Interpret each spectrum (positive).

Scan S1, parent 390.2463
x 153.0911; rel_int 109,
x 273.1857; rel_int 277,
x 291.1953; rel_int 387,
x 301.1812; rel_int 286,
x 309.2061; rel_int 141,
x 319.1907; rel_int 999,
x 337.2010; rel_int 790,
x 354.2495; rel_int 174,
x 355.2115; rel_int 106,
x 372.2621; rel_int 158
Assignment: Candidate ion formulas, none certain: C17H37NNaO7+ (score 0.08, explains 69%). Retention time: 6.8 min.

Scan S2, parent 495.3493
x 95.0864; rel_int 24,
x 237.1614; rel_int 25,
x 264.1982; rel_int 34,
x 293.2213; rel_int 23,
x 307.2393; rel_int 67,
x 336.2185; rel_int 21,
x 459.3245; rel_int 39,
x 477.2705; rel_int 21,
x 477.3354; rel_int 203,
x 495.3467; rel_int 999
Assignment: Fragments with one fitting formula: 95.0864 C7H11+. Retention time: 6.8 min.

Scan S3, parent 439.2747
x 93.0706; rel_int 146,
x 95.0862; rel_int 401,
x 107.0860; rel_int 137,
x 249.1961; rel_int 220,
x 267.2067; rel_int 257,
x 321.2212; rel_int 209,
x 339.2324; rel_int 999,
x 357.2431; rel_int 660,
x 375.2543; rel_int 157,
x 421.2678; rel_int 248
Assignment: Fragments with one fitting formula: 107.0860 C8H11+, 95.0862 C7H11+, 93.0706 C7H9+. Candidate ion formulas, none certain: C22H39N4O3S+ (score 0.24, explains 76%). Retention time: 6.9 min.

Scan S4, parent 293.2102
x 81.0705; rel_int 228; annotation C6H9+,
x 93.0705; rel_int 186; annotation C7H9+,
x 95.0497; rel_int 414; annotation C6H7O+,
x 95.0862; rel_int 968; annotation C7H11+,
x 96.0895; rel_int 826,
x 151.1121; rel_int 739; annotation C10H15O+,
x 163.1118; rel_int 218; annotation C11H15O+,
x 216.1314; rel_int 318,
x 275.2003; rel_int 449; annotation C18H27O2+ (H2O lost),
x 293.2107; rel_int 999; annotation precursor
Assignment: Tentative composition C18H29O3+. Retention time: 6.9 min.

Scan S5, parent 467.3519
x 237.1605; rel_int 24; annotation C13H21N2O2+,
x 262.9236; rel_int 27,
x 267.1203; rel_int 72,
x 431.3280; rel_int 99; annotation C26H43N2O3+ (2 H2O lost),
x 449.3383; rel_int 502; annotation C26H45N2O4+ (H2O lost),
x 467.3489; rel_int 999; annotation precursor
Assignment: Tentative composition C26H47N2O5+. Retention time: 6.9 min.

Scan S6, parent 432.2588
x 89.0603; rel_int 330; annotation C4H9O2+,
x 97.1019; rel_int 283; annotation C7H13+,
x 125.0965; rel_int 426; annotation C8H13O+,
x 153.1277; rel_int 482; annotation C10H17O+,
x 181.1226; rel_int 302; annotation C11H17O2+,
x 189.1124; rel_int 610; annotation C9H17O4+,
x 209.1176; rel_int 477; annotation C12H17O3+,
x 227.1279; rel_int 999; annotation C12H19O4+,
x 361.2009; rel_int 490; annotation C21H29O5+ (H9NO3 lost),
x 379.2120; rel_int 626; annotation C21H31O6+ (2 H2O + NH3 lost)
Assignment: Tentative composition C21H38NO8+. This ion alone may not settle the call. Retention time: 7.0 min.

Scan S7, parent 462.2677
x 107.0496; rel_int 294; annotation C7H7O+,
x 121.1015; rel_int 199; annotation C9H13+,
x 135.1171; rel_int 184; annotation C10H15+,
x 145.1016; rel_int 312; annotation C11H13+,
x 163.1120; rel_int 498; annotation C11H15O+,
x 173.0963; rel_int 466; annotation C12H13O+,
x 181.1226; rel_int 250; annotation C11H17O2+,
x 191.1070; rel_int 525; annotation C12H15O2+,
x 209.1175; rel_int 837; annotation C12H17O3+,
x 227.1279; rel_int 999; annotation C12H19O4+
Assignment: Tentative composition C22H40NO9+. This ion alone may not settle the call. Retention time: 7.0 min.

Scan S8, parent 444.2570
x 81.0706; rel_int 171; annotation C6H9+,
x 118.0867; rel_int 900; annotation C5H12NO2+,
x 149.0957; rel_int 245; annotation C10H13O+,
x 173.0966; rel_int 171; annotation C12H13O+,
x 191.1068; rel_int 213; annotation C12H15O2+,
x 226.1440; rel_int 685; annotation C12H20NO3+,
x 254.1387; rel_int 999; annotation C13H20NO4+,
x 272.1490; rel_int 471; annotation C13H22NO5+,
x 373.2018; rel_int 189; annotation C22H29O5+ (H9NO3 lost),
x 391.2119; rel_int 206; annotation C22H31O6+ (2 H2O + NH3 lost)
Assignment: Ion C22H38NO8+, likely [M+H]+ of C22H37NO8; structure open. Retention time: 7.0 min.

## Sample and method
Sample origin: Mus musculus
Instrument: Q Exactive
Study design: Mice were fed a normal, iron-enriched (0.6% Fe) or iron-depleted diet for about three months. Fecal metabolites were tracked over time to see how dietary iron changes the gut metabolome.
This injection: material: feces; extract: methanol-water (4:1); health: healthy; method: C18 reverse phase, positive ESI, Q Exactive
Study: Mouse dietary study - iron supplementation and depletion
Tags: Dietary study, iron, metals
